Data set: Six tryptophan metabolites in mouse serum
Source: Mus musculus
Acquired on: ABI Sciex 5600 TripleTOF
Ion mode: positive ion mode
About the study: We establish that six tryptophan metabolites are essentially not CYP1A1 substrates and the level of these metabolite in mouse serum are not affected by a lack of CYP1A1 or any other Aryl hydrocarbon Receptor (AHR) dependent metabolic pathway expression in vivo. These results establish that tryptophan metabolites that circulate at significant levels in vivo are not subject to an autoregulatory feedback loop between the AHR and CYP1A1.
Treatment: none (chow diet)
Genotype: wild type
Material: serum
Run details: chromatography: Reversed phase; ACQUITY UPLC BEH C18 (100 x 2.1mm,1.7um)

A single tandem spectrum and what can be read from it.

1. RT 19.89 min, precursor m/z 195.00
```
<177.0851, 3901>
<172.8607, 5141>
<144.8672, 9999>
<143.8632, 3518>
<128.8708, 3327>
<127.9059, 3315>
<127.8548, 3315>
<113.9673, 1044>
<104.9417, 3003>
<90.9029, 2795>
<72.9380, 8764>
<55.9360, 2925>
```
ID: Likely inorganic or metal-containing ion. This scan alone may not settle the call. Estimated probability 0.78.
